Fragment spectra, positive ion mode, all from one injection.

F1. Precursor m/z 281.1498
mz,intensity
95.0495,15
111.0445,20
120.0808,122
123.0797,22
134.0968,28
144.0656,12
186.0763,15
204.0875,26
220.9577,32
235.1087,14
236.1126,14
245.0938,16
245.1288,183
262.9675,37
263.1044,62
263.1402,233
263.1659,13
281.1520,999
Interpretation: Mass differences fit H2O to 263.1402, 2 H2O to 245.1288. Tentative formulas, best first: C14H21N2O4+ (score 0.79, explains 45%). If right, neutral C14H20N2O4, [M+H]+. Assuming C14H21N2O4+: fragments: 263.1402 C14H19N2O3+, 245.1288 C14H17N2O2+, 235.1087 C12H15N2O3+, 186.0763 C8H12NO4+, 144.0656 C6H10NO3+, 134.0968 C9H12N+, 123.0797 C8H11O+, 120.0808 C8H10N+, 111.0445 C6H7O2+, 95.0495 C6H7O+. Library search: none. Observed at 1.2 min.

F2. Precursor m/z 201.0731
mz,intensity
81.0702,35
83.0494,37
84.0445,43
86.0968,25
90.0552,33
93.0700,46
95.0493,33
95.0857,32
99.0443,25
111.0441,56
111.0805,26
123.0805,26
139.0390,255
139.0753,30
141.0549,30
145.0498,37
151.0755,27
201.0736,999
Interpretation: Ion C7H14NaO5+, likely [M+Na]+ of C7H14O5; structure open. Observed at 1.2 min.

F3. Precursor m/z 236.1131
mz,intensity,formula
83.0494,78,C5H7O+
84.0447,79,C4H6NO+
110.0602,66,C6H8NO+
111.0443,104,C6H7O2+
121.0764,56,
126.0551,217,C6H8NO2+
127.0389,63,C6H7O3+
128.0706,99,C6H10NO2+
130.0502,53,C5H8NO3+
138.0551,379,C7H8NO2+ (loss of C2H10O4)
144.0657,165,C6H10NO3+ (loss of C3H8O3)
145.0497,218,C6H9O4+ (loss of C3H9NO2)
155.0707,61,C8H11O3+ (loss of CH7NO3)
168.0656,157,C8H10NO3+ (loss of CH8O3)
186.0761,135,C8H12NO4+ (loss of CH6O2)
187.0598,60,C8H11O5+ (loss of CH7NO)
201.0759,999,C9H13O5+ (loss of H2O + NH3)
204.0869,252,C8H14NO5+ (loss of CH4O)
Interpretation: Ion C9H18NO6+, likely [M+H]+ of C9H17NO6; structure open. Likely class: Organooxygen compounds. Confidence 0.90. Observed at 1.2 min.

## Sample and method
Source given for the study: environmental samples
Preparation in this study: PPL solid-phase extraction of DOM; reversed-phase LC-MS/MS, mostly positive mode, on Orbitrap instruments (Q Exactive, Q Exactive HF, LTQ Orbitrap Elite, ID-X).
Sample: material: marine dissolved organic matter, PPL extract; method: laboratory 1; extract: PPL solid-phase extraction
Title: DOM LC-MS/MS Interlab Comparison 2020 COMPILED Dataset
